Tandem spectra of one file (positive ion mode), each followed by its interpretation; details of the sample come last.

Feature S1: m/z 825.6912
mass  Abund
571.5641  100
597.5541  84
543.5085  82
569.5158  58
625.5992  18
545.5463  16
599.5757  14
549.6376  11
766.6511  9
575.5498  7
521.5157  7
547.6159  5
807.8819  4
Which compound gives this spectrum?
Ion C51H94NaO6+, likely [M+Na]+ of C51H94O6; structure open. Class: Glycerolipids. This scan alone may not settle the call. Confidence 0.83. Observed at 4183 s.
Fragment ions: 543.5085 C35H68NaO2+; 547.6159 C39H79+; 571.5641 C36H75O4+; 597.5541 C39H74NaO2+; 599.5757 C41H75O2+

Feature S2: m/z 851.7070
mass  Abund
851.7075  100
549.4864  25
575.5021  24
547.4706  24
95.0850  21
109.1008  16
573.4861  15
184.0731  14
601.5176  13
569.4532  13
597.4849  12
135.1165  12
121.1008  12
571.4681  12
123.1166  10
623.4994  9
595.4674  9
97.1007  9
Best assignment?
Fragments with one fitting formula: 135.1165 C10H15+, 123.1166 C9H15+, 121.1008 C9H13+, 109.1008 C8H13+, 97.1007 C7H13+, 95.0850 C7H11+. Formula: undetermined. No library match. Observed at 4192 s.

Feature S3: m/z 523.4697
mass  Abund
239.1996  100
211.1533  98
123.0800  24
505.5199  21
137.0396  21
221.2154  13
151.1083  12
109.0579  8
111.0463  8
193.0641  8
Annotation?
Ion formula C33H63O4+; adduct and structure open. This scan alone may not settle the call. Observed at 4180 s.

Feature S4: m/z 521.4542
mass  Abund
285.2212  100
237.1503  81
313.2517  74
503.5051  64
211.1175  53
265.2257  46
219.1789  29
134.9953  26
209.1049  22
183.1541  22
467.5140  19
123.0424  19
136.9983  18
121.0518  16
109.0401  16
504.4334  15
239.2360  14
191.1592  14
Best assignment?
Ion formula C33H61O4+; adduct and structure open. This scan alone may not settle the call. Observed at 4186 s.

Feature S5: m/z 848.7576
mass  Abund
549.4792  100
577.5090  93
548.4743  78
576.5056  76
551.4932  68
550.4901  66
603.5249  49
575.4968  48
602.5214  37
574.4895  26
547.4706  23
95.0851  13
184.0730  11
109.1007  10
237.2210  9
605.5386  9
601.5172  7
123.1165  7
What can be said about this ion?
Ion formula C53H100NO6+; adduct and structure open. The selected precursor is its M+2 isotope peak. Observed at 4188 s.

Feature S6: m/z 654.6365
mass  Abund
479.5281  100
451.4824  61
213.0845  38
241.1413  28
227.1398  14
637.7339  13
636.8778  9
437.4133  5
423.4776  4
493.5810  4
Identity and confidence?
Ion formula probably C41H84NO4+. This scan alone may not settle the call. Observed at 4191 s.

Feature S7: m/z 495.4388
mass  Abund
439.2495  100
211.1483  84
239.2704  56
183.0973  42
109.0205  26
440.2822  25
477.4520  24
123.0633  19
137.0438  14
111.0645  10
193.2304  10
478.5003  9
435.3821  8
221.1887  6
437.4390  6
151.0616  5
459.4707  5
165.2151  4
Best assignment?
Ion formula C31H59O4+; adduct and structure open. This scan alone may not settle the call. Observed at 4181 s.

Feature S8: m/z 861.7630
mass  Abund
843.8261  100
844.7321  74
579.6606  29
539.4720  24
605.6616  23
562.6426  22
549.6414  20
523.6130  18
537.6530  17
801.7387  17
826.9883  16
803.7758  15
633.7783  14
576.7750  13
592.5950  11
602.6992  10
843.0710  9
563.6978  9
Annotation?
Ion formula probably C53H101N2O6+. This ion alone may not settle the call. Observed at 4194 s.

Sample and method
Source: Homo sapiens
Instrument: LTQ Orbitrap Velos
Study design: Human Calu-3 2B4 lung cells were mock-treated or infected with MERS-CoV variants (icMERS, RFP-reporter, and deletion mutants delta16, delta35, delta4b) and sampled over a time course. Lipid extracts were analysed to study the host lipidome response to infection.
Time: 24 hours
Treatment: MERS-CoV expressing RFP infection
Material: Calu-3 2B4 cells
Method: lipidomics, positive mode
Dataset: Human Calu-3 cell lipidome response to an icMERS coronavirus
